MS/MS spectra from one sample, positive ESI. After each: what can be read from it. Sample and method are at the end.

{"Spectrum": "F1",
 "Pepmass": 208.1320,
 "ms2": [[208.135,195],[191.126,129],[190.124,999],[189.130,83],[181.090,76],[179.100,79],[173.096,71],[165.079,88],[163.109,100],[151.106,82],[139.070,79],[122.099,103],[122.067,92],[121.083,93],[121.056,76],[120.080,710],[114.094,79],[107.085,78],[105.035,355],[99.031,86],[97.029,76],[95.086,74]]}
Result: Tentative composition C12H18NO2+. Retention time: 3.0 min.
Assigned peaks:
95.086 C7H11+
97.029 C5H5O2+
105.035 C7H5O+
107.085 C8H11+
120.080 C8H10N+ (C4H8O2 lost)
173.096 C12H13O+ (H2O + NH3 lost)
190.124 C12H16NO+ (H2O lost)
208.135 precursor

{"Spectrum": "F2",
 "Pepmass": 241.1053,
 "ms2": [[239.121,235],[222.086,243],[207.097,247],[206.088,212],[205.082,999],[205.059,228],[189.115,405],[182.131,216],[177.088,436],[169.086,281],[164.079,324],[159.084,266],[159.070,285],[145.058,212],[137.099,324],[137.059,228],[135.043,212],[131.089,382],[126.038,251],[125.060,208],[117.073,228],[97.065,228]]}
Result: Precursor loses CH2O2 + H2O to 177.088. Formula: undetermined. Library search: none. Retention time: 3.1 min.

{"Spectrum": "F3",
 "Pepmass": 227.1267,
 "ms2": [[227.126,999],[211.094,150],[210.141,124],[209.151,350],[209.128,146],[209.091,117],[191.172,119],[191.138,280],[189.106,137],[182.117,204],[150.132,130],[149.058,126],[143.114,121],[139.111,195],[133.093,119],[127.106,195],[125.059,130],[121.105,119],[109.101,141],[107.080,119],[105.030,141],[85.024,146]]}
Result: Tentative composition C12H19O4+. This scan alone may not settle the call. Much of the strong signal is not assigned to this ion. Retention time: 3.0 min.

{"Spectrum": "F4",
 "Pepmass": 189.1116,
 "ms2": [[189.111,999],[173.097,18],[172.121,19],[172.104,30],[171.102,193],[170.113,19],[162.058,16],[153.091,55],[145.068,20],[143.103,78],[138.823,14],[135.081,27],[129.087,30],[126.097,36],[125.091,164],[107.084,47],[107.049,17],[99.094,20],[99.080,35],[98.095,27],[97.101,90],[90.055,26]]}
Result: Tentatively Azelaic acid, O=C(O)CCCCCCCC(=O)O (C9H16O4, [M+H]+). Retention time: 3.2 min.

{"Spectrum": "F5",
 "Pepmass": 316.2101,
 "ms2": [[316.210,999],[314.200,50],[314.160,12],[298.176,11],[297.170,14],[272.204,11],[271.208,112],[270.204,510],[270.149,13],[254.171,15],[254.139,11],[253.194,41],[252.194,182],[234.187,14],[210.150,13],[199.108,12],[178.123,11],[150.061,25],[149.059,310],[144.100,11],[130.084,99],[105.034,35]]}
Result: Tentative composition C16H30NO5+. Retention time: 3.0 min.
Assigned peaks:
105.034 C7H5O+
149.059 C9H9O2+
252.194 C15H26NO2+ (CH2O2 + H2O lost)
270.204 C15H28NO3+ (CH2O2 lost)
316.210 precursor

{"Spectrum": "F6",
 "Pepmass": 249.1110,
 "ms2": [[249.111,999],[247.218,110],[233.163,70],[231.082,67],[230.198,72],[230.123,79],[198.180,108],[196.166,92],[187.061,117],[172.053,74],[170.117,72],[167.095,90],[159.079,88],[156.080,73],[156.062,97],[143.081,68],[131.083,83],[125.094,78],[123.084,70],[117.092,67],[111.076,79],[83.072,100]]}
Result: Tentative composition C14H17O4+. This scan alone may not settle the call. Retention time: 2.9 min.

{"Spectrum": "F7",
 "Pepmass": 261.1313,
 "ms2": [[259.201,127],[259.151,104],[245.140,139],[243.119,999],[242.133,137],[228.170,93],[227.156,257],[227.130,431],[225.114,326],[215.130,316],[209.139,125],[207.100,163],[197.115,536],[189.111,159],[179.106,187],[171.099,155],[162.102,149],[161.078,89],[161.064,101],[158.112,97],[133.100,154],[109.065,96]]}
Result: Tentative composition C12H21O6+. Another ion of the same compound would help confirm this. Retention time: 3.0 min.

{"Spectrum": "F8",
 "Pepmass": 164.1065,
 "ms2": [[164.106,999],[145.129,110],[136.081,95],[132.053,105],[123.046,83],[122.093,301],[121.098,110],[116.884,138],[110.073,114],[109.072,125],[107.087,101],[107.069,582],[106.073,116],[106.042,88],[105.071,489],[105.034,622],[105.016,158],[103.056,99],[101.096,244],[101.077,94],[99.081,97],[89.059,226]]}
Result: Tentative composition C10H14NO+. Retention time: 3.0 min.

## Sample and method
Species: Homo sapiens
Mass spectrometer: maXis
Method: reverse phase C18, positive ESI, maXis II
Extract: 80% methanol
Clinical group: deceased
Material: skin swab
Treatment: decomposition of donor body outdoors
Data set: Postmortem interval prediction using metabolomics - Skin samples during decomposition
